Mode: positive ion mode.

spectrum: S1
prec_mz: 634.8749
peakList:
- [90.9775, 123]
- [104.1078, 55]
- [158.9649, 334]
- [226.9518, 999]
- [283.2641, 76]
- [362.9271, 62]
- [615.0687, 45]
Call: Likely inorganic or metal-containing ion. Estimated probability 0.80. It comes off at 584 s.

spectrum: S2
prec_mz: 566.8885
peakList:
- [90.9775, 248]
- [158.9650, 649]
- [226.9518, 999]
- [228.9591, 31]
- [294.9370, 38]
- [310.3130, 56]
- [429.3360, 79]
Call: Likely inorganic or metal-containing ion. Estimated probability 0.80. It comes off at 600 s.

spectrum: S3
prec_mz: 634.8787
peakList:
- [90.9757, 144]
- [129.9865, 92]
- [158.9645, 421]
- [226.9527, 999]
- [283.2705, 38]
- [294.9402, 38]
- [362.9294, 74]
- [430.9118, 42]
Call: Likely inorganic or metal-containing ion. Estimated probability 0.80. It comes off at 610 s.

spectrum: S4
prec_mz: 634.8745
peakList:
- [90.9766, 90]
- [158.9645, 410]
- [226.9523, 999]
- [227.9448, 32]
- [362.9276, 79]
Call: Likely inorganic or metal-containing ion. Estimated probability 0.80. It comes off at 617 s.

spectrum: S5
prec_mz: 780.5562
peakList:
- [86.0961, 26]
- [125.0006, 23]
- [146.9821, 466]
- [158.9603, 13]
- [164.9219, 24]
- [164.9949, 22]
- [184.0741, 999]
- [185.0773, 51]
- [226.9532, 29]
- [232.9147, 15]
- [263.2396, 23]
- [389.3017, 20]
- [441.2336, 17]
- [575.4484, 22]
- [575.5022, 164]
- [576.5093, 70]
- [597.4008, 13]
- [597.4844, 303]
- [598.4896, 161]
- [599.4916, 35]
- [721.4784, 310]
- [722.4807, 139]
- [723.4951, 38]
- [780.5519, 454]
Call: Ion formula probably C42H80NNaO8P+. Likely class: Glycerophospholipids. Estimated probability 0.62. It comes off at 602 s.
Peaks: 146.9821: C2H5NaO4P+ | 575.5022: C35H68NaO4+ | 721.4784: C39H71NaO8P+ loss of C3H9N | 780.5519: C42H80NNaO8P+ precursor

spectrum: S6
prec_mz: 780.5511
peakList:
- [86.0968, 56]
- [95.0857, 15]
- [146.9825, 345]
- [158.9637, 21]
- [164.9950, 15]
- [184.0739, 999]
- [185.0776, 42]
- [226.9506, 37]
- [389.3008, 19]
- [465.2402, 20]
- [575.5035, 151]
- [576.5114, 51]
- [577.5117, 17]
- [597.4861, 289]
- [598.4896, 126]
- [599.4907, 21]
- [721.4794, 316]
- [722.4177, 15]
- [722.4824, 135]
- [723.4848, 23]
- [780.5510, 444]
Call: Ion formula probably C42H80NNaO8P+. Likely class: Glycerophospholipids. Estimated probability 0.62. It comes off at 603 s.
Peaks: 86.0968: C5H12N+ | 146.9825: C2H5NaO4P+ | 721.4794: C39H71NaO8P+ loss of C3H9N | 780.5510: C42H80NNaO8P+ precursor

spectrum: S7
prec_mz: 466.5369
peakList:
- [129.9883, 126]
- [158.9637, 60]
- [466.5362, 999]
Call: Ion formula probably C32H68N+. This scan alone may not settle the call. It comes off at 602 s.

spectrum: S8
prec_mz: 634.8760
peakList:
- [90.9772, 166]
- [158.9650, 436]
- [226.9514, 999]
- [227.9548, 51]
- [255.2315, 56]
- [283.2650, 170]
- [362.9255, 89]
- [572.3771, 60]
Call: Likely inorganic or metal-containing ion. Estimated probability 0.80. It comes off at 582 s.

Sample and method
Sample origin: Mus musculus
Mass spectrometer: impact
Preparation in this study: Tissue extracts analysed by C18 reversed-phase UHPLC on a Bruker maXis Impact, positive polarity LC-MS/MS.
Material: cervix
Treatment: Candida colonization
Method: C18 RP-UHPLC positive maXis Impact
Accession: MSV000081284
